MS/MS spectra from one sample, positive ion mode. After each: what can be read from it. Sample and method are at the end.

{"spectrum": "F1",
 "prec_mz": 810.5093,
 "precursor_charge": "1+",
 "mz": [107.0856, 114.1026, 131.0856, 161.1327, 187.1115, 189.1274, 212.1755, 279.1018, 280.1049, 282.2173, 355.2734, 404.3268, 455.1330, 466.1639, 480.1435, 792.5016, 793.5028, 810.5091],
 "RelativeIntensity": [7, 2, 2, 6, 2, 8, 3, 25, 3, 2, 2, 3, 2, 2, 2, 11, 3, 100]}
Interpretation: Fragments with one fitting formula: 161.1327 C12H17+, 131.0856 C10H11+, 114.1026 C5H12N3+, 107.0856 C8H11+. RT = 4.1 min

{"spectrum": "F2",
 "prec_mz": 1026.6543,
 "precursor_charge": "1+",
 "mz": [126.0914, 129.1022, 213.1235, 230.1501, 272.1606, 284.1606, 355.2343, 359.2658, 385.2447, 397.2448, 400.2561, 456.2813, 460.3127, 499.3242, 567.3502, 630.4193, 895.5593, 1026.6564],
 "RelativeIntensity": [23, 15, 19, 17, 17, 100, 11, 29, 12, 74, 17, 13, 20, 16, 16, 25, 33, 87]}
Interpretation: Fragments with one fitting formula: 129.1022 C6H13N2O+, 126.0914 C7H12NO+. RT = 4.2 min

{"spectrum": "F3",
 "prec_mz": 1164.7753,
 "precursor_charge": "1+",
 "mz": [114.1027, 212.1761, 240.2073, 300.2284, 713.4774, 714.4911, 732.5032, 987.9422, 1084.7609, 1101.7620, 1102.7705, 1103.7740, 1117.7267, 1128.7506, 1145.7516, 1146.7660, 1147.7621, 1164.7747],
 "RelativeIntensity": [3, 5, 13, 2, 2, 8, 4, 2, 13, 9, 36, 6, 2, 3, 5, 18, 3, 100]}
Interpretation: Mass differences fit H2O to 1146.7660. Fragments with one fitting formula: 114.1027 C5H12N3+. RT = 4.1 min

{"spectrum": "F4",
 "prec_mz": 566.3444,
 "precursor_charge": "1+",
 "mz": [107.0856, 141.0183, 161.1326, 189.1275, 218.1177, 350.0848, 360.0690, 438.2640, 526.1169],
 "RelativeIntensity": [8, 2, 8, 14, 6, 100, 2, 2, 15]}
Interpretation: The ion is C29H48N3O8+. This scan alone may not settle the call. Some main peaks are unassigned, so the spectrum may be mixed. RT = 4.3 min

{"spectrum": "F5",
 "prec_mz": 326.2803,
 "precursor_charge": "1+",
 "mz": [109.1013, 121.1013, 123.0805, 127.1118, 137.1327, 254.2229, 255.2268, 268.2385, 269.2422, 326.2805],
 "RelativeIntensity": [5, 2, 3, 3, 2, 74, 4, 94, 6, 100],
 "assignment": ["C8H13+", "", "", "", "", "C14H28N3O+", "", "C15H30N3O+", "", "C18H36N3O2+ precursor"]}
Interpretation: Tentative composition C18H36N3O2+. RT = 4.4 min

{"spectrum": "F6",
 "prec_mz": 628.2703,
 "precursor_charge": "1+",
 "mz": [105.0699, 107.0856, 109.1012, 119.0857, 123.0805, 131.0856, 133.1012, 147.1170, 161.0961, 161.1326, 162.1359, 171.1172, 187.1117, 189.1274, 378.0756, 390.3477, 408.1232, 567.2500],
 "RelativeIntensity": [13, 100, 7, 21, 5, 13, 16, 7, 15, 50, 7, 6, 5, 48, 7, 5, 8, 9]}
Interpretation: Fragments with one fitting formula: 171.1172 C13H15+, 161.1326 C12H17+, 147.1170 C11H15+, 133.1012 C10H13+, 131.0856 C10H11+, 119.0857 C9H11+, 109.1012 C8H13+, 107.0856 C8H11+, 105.0699 C8H9+. RT = 4.2 min

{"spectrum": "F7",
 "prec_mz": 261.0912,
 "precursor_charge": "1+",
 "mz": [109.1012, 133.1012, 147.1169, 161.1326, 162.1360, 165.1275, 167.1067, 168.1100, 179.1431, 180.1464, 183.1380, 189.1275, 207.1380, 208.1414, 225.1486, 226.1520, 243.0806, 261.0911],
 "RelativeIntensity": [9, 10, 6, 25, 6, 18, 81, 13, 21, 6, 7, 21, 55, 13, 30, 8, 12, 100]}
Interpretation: The ion is C18H13O2+. This scan alone may not settle the call. Some main peaks are unassigned, so the spectrum may be mixed. RT = 4.1 min

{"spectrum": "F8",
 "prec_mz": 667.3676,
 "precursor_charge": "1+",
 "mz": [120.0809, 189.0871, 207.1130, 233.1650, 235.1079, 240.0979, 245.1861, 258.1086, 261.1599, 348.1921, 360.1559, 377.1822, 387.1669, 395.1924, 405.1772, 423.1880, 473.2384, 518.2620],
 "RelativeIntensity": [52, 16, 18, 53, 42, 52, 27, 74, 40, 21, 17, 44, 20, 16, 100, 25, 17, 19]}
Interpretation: Fragments with one fitting formula: 120.0809 C8H10N+. RT = 4.3 min

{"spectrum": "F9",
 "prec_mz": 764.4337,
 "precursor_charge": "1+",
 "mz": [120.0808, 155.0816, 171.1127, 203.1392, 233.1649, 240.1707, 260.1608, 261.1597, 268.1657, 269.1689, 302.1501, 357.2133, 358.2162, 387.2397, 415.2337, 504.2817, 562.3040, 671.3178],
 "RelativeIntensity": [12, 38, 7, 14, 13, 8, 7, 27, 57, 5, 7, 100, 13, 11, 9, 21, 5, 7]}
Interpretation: Fragments with one fitting formula: 171.1127 C8H15N2O2+, 155.0816 C7H11N2O2+, 120.0808 C8H10N+. RT = 4.2 min

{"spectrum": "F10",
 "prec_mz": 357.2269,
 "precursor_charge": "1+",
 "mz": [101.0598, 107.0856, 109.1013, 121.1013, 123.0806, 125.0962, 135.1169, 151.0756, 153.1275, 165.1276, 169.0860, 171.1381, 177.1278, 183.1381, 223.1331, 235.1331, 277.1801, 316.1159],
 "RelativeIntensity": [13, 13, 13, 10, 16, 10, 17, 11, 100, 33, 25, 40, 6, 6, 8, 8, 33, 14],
 "assignment": ["C5H9O2+", "C8H11+", "C8H13+", "C9H13+", "C8H11O+", "C8H13O+", "C10H15+", "C9H11O2+", "C10H17O+", "C11H17O+", "C9H13O3+", "C10H19O2+", "C12H17O+", "C11H19O2+", "C13H19O3+", "", "C17H25O3+", ""]}
Interpretation: Tentatively Pteridic acid C, CCC1C(O)CC2(OC1C)OC(C(C)C=CC(=O)O)C(C)C(O)C2C or a related isomer (C19H32O6, [M+H]+). RT = 4.3 min.
Ranked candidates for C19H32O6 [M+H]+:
  Pteridic acid C, CCC1C(O)CC2(OC1C)OC(C(C)C=CC(=O)O)C(C)C(O)C2C: 0.36
  none of these: 0.64

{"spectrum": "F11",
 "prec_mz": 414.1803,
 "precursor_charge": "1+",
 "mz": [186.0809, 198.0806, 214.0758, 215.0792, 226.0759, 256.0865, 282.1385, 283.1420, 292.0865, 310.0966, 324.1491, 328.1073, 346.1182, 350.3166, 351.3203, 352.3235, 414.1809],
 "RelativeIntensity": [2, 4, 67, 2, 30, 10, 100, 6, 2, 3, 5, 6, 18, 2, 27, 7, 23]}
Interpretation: Mass differences fit C5H8 to 346.1182, C5H8O4 to 282.1385. Candidate ion formulas, none certain: C16H34NO7P2+ (score 0.81, explains 78%). The first would be C16H33NO7P2 as [M+H]+. Assuming C16H34NO7P2+: fragments: 346.1182 C11H26NO7P2+, 328.1073 C11H24NO6P2+, 324.1491 C13H28NO4P2+, 282.1385 C11H26NO3P2+, 256.0865 C8H20NO4P2+, 226.0759 C7H18NO3P2+, 214.0758 C6H18NO3P2+. RT = 4.3 min

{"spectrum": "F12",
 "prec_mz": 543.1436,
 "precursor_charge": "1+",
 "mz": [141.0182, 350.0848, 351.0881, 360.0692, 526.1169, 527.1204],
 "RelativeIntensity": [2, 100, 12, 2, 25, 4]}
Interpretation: Mass differences fit NH3 to 526.1169. Candidate ion formulas, none certain: C20H28N2NaO14+ (score 0.70, explains 92%); C17H27N4O16+ (score 0.17, explains 92%). The first would be C20H28N2O14 as [M+Na]+. Assuming C20H28N2NaO14+: fragments: 526.1169 C20H25NNaO14+, 350.0848 C14H17NNaO8+. RT = 4.3 min

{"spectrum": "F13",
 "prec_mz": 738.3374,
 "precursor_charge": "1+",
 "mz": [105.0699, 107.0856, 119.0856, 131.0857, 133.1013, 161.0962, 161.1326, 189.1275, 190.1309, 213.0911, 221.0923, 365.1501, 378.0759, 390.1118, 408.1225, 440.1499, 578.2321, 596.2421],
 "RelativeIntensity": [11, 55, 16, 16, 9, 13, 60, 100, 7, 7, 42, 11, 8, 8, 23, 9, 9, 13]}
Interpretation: Fragments with one fitting formula: 161.1326 C12H17+, 133.1013 C10H13+, 131.0857 C10H11+, 119.0856 C9H11+, 107.0856 C8H11+, 105.0699 C8H9+. RT = 4.2 min

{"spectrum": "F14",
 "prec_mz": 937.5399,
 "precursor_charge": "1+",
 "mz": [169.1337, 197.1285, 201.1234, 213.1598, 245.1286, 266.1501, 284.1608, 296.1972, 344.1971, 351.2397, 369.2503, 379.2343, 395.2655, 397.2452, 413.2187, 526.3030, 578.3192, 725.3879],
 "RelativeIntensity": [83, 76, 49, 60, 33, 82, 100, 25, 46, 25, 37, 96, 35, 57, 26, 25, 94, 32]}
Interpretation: Fragments with one fitting formula: 169.1337 C9H17N2O+. RT = 4.2 min

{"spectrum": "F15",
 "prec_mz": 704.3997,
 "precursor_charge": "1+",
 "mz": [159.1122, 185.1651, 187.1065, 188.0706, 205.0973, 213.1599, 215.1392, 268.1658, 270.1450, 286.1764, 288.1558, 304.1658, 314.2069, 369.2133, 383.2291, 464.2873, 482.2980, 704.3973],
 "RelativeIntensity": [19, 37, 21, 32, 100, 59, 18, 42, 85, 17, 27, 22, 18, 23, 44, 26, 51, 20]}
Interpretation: Not annotated. RT = 4.3 min

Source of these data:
Sample origin: Streptomyces sp.
Instrument: Q Exactive
Run details: time: 14 days; medium: ISP-2 agar; extract: methanol; method: C18 reversed phase, positive mode DDA, Q Exactive; material: culture extract
Title: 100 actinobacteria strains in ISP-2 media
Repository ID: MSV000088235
